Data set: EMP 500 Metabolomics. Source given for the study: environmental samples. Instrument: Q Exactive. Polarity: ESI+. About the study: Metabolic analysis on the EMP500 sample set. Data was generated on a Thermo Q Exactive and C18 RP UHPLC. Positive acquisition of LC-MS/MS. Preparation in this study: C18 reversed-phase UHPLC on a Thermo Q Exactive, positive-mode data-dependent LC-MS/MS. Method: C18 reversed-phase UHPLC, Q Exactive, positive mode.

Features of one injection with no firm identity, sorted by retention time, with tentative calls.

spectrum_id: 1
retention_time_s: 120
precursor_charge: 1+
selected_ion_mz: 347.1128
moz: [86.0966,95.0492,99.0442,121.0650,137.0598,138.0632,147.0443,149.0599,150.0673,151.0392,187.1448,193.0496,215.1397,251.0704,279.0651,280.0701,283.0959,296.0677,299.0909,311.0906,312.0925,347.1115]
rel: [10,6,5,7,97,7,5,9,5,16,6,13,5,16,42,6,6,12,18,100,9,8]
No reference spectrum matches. Formula: undetermined. Small ions: 121.0650 C8H9O+, 99.0442 C5H7O2+, 86.0966 C5H12N+.

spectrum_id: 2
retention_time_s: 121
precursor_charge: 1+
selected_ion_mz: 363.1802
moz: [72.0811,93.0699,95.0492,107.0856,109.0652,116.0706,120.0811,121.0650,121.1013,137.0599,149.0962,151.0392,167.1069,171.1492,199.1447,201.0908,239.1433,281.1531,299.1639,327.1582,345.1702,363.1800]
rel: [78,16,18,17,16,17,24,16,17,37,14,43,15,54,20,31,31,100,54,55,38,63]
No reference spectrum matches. Formula: undetermined. Mass differences fit H2O to 345.1702, 2 H2O to 327.1582, CH2O2 + H2O to 299.1639. Small ions: 149.0962 C10H13O+, 121.0650 C8H9O+, 120.0811 C8H10N+, 116.0706 C5H10NO2+, 109.0652 C7H9O+, 107.0856 C8H11+, 95.0492 C6H7O+, 93.0699 C7H9+, 72.0811 C4H10N+.

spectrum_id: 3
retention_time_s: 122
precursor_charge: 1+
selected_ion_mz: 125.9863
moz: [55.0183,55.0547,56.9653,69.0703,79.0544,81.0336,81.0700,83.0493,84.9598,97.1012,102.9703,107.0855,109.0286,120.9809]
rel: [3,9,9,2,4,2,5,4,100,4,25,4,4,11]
Probably not a sample metabolite as such: calcium adduct ion, CaC3H4NO2+.

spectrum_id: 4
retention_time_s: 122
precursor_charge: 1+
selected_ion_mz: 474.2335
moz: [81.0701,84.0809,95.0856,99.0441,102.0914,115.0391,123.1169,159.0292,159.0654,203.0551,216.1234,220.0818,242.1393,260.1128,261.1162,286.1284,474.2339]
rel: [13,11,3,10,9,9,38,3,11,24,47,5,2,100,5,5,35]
Best ion formula, uncertain: C22H36NO10+.
Peaks: 81.0701 = C6H9+; 84.0809 = C5H10N+; 99.0441 = C5H7O2+; 102.0914 = C5H12NO+; 115.0391 = C5H7O3+; 159.0654 = C7H11O4+; 203.0551 = C8H11O6+; 216.1234 = C10H18NO4+; 220.0818 = C8H14NO6+; 260.1128 = C11H18NO6+; 286.1284 = C13H20NO6+; 474.2339 = C22H36NO10+ (precursor)

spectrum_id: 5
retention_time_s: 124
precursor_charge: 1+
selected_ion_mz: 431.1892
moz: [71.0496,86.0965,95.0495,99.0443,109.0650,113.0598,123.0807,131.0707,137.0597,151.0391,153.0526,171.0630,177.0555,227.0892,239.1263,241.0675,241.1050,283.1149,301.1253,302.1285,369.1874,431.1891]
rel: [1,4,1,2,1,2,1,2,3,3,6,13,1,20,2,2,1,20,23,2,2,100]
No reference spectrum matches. Formula: undetermined. Small ions: 131.0707 C6H11O3+, 123.0807 C8H11O+, 113.0598 C6H9O2+, 109.0650 C7H9O+, 99.0443 C5H7O2+, 95.0495 C6H7O+, 86.0965 C5H12N+.

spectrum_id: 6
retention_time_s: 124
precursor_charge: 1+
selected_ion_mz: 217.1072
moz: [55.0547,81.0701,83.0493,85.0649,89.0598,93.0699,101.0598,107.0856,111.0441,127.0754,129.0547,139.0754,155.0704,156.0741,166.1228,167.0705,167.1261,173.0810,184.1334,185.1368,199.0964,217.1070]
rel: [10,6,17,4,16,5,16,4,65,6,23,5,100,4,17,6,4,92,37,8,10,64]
[M+H]+ of C10H16O5; best candidate, uncertain: Lactone G (AA-DEG), O=C1CCCCC(=O)OCCOCCO1.
Peaks: 55.0547 = C4H7+; 81.0701 = C6H9+; 83.0493 = C5H7O+; 89.0598 = C4H9O2+; 93.0699 = C7H9+; 101.0598 = C5H9O2+; 111.0441 = C6H7O2+; 127.0754 = C7H11O2+ (loss of C3H6O3); 129.0547 = C6H9O3+ (loss of C4H8O2); 139.0754 = C8H11O2+ (loss of C2H6O3); 155.0704 = C8H11O3+ (loss of C2H6O2); 167.0705 = C9H11O3+ (loss of CH6O2); 173.0810 = C8H13O4+ (loss of C2H4O); 199.0964 = C10H15O4+ (loss of H2O); 217.1070 = C10H17O5+ (precursor)
Ranked candidates for C10H16O5 [M+H]+: Lactone G (AA-DEG), O=C1CCCCC(=O)OCCOCCO1 (0.60); not listed (0.40)

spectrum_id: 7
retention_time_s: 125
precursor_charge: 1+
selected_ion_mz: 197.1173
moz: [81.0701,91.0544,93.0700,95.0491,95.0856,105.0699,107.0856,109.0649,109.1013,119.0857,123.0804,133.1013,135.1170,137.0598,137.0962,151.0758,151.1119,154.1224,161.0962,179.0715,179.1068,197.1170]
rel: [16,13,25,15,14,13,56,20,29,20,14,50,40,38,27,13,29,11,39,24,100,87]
Likely Loliolide, CC1(C)CC(O)CC2(C)OC(=O)C=C12 (C11H16O3, [M+H]+). Class: Benzofurans.
Peaks: 81.0701 = C6H9+; 91.0544 = C7H7+; 93.0700 = C7H9+; 95.0491 = C6H7O+; 95.0856 = C7H11+; 105.0699 = C8H9+ (loss of C3H8O3); 107.0856 = C8H11+ (loss of C3H6O3); 109.0649 = C7H9O+ (loss of C4H8O2); 109.1013 = C8H13+ (loss of C3H4O3); 119.0857 = C9H11+ (loss of C2H6O3); 123.0804 = C8H11O+ (loss of C3H6O2); 137.0598 = C8H9O2+ (loss of C3H8O); 137.0962 = C9H13O+ (loss of C2H4O2); 151.0758 = C9H11O2+ (loss of C2H6O); 151.1119 = C10H15O+ (loss of CH2O2); 161.0962 = C11H13O+ (loss of 2 H2O); 179.1068 = C11H15O2+ (loss of H2O); 197.1170 = C11H17O3+ (precursor)
Ranked candidates for C11H16O3 [M+H]+: Loliolide, CC1(C)CC(O)CC2(C)OC(=O)C=C12 (0.82); not listed (0.18)

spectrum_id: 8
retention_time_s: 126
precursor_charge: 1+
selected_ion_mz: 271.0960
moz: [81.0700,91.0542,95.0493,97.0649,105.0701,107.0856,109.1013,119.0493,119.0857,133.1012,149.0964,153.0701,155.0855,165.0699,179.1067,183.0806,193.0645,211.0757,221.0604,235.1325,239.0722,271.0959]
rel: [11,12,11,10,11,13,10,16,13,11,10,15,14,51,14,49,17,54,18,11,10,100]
Likely formula C16H14O4 ([M+H]+, ion C16H15O4+). Class: Stilbenes.
Peaks: 81.0700 = C6H9+; 91.0542 = C7H7+; 95.0493 = C6H7O+; 97.0649 = C6H9O+; 105.0701 = C8H9+; 107.0856 = C8H11+; 119.0493 = C8H7O+; 119.0857 = C9H11+; 153.0701 = C12H9+; 155.0855 = C12H11+; 165.0699 = C13H9+; 183.0806 = C13H11O+ (loss of C3H4O3); 193.0645 = C14H9O+ (loss of C2H6O3); 211.0757 = C14H11O2+ (loss of C2H4O2); 221.0604 = C15H9O2+ (loss of CH6O2); 271.0959 = C16H15O4+ (precursor)
Ranked candidates for C16H14O4 [M+H]+: COc1cc(C=Cc2ccc(O)c(C=O)c2)ccc1O (0.12); COc1cc(C=Cc2ccc(O)cc2)cc(C=O)c1O (in silico) (0.05); not listed (0.83)

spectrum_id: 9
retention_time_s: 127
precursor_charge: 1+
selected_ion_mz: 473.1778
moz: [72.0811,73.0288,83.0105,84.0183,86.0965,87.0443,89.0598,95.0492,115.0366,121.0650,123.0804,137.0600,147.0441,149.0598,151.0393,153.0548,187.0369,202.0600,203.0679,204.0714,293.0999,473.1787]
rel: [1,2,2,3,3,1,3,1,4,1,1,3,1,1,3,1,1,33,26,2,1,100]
Best ion formula, uncertain: C23H30NaO9+.
Peaks: 73.0288 = C3H5O2+; 83.0105 = C2H4NaO2+; 89.0598 = C4H9O2+; 95.0492 = C6H7O+; 115.0366 = C3H8NaO3+; 137.0600 = C8H9O2+; 151.0393 = C8H7O3+; 187.0369 = C9H8NaO3+; 202.0600 = C10H11NaO3+•; 203.0679 = C10H12NaO3+; 473.1787 = C23H30NaO9+ (precursor)

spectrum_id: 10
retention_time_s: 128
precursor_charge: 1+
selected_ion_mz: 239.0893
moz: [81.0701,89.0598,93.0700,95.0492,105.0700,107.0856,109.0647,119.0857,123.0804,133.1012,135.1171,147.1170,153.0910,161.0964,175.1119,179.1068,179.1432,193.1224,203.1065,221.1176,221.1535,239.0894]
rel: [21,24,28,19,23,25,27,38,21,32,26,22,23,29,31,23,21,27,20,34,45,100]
Best ion formula, uncertain: C10H16NaO5+. The call may need more than this one scan.
Peaks: 81.0701 = C6H9+; 89.0598 = C4H9O2+; 93.0700 = C7H9+; 95.0492 = C6H7O+; 105.0700 = C8H9+; 107.0856 = C8H11+; 109.0647 = C7H9O+; 119.0857 = C9H11+; 123.0804 = C8H11O+; 153.0910 = C9H13O2+ (loss of CH3NaO3); 239.0894 = C10H16NaO5+ (precursor)

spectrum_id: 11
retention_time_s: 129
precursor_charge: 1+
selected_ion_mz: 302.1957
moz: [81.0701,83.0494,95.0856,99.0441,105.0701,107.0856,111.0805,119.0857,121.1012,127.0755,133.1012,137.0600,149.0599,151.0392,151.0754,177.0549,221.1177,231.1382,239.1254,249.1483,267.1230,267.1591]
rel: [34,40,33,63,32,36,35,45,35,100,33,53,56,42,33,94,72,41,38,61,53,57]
Best ion formula, uncertain: C15H28NO5+.
Peaks: 81.0701 = C6H9+; 83.0494 = C5H7O+; 95.0856 = C7H11+; 99.0441 = C5H7O2+; 105.0701 = C8H9+; 107.0856 = C8H11+; 111.0805 = C7H11O+; 119.0857 = C9H11+; 127.0755 = C7H11O2+; 137.0600 = C8H9O2+; 149.0599 = C9H9O2+; 151.0392 = C8H7O3+; 151.0754 = C9H11O2+; 221.1177 = C13H17O3+ (loss of C2H11NO2); 231.1382 = C15H19O2+ (loss of H9NO3); 249.1483 = C15H21O3+ (loss of 2 H2O + NH3); 267.1591 = C15H23O4+ (loss of H2O + NH3)

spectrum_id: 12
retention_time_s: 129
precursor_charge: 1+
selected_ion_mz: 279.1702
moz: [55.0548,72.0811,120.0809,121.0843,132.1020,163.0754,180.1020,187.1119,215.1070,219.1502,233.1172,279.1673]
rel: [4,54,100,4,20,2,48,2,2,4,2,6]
Tentatively COC(=O)C(Cc1ccccc1)NC(=O)C(N)C(C)C or a related isomer (C15H22N2O3, [M+H]+). Class: Carboxylic acids and derivatives.
Peaks: 72.0811 = C4H10N+; 120.0809 = C8H10N+; 132.1020 = C6H14NO2+; 180.1020 = C10H14NO2+ (loss of C5H9NO); 279.1673 = C15H23N2O3+ (precursor)
Ranked candidates for C15H22N2O3 [M+H]+: COC(=O)C(Cc1ccccc1)NC(=O)C(N)C(C)C (0.58); methyl 2-(2-aminopentanoylamino)-3-phenylpropanoate, CCCC(N)C(=O)NC(Cc1ccccc1)C(=O)OC (0.08); not listed (0.34)

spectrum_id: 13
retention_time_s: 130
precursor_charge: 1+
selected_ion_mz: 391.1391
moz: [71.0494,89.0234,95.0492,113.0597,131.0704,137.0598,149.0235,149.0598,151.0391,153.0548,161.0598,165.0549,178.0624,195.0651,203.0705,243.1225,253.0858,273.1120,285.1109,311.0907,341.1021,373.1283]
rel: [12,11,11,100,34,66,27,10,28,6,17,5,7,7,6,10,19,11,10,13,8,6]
Likely formula C20H22O8 ([M+H]+, ion C20H23O8+).
Peaks: 71.0494 = C4H7O+; 89.0234 = C3H5O3+; 95.0492 = C6H7O+; 113.0597 = C6H9O2+; 131.0704 = C6H11O3+; 137.0598 = C8H9O2+; 149.0235 = C8H5O3+; 149.0598 = C9H9O2+; 151.0391 = C8H7O3+; 153.0548 = C8H9O3+; 161.0598 = C10H9O2+; 165.0549 = C9H9O3+; 195.0651 = C10H11O4+; 203.0705 = C12H11O3+; 243.1225 = C12H19O5+; 253.0858 = C16H13O3+; 273.1120 = C16H17O4+; 285.1109 = C17H17O4+; 311.0907 = C18H15O5+ (loss of C2H8O3); 341.1021 = C19H17O6+ (loss of CH6O2); 373.1283 = C20H21O7+ (loss of H2O)
Ranked candidates for C20H22O8 [M+H]+: Prinsepiol, COc1cc(C2OCC3(O)C(c4ccc(O)c(OC)c4)OCC23O)ccc1O (0.21); COc1cc(C2Oc3c(OC)cc(C(=O)C(O)CO)cc3C2CO)ccc1O (0.06); not listed (0.73)

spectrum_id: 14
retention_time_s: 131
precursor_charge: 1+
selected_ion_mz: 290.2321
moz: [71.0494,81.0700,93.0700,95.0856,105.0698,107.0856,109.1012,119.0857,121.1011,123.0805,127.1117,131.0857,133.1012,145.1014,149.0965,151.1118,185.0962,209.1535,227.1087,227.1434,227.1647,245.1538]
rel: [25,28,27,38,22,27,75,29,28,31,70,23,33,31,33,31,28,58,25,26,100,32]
Best ion formula, uncertain: C15H32NO4+.
Peaks: 71.0494 = C4H7O+; 81.0700 = C6H9+; 93.0700 = C7H9+; 95.0856 = C7H11+; 105.0698 = C8H9+; 107.0856 = C8H11+; 109.1012 = C8H13+; 119.0857 = C9H11+; 123.0805 = C8H11O+; 127.1117 = C8H15O+; 149.0965 = C10H13O+; 151.1118 = C10H15O+; 209.1535 = C13H21O2+ (loss of C2H11NO2); 227.1647 = C13H23O3+ (loss of C2H9NO)

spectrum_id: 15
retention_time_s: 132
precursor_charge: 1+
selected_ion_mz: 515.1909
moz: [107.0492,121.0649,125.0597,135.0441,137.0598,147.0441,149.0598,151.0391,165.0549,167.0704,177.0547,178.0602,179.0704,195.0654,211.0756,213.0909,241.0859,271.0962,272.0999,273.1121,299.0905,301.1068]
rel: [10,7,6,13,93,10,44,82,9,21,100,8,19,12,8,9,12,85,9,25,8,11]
Likely formula C27H30O10 ([M+H]+, ion C27H31O10+).
Peaks: 107.0492 = C7H7O+; 121.0649 = C8H9O+; 125.0597 = C7H9O2+; 135.0441 = C8H7O2+; 137.0598 = C8H9O2+; 147.0441 = C9H7O2+; 149.0598 = C9H9O2+; 151.0391 = C8H7O3+; 165.0549 = C9H9O3+; 167.0704 = C9H11O3+; 177.0547 = C10H9O3+; 179.0704 = C10H11O3+; 195.0654 = C10H11O4+; 211.0756 = C14H11O2+; 213.0909 = C14H13O2+; 241.0859 = C15H13O3+; 271.0962 = C16H15O4+; 273.1121 = C16H17O4+; 299.0905 = C17H15O5+; 301.1068 = C17H17O5+
Ranked candidates for C27H30O10 [M+H]+: COc1cc(C(CO)C(=O)c2ccc(OC(CO)C(O)c3ccc(O)c(OC)c3)c(OC)c2)ccc1O (0.34); not listed (0.66)
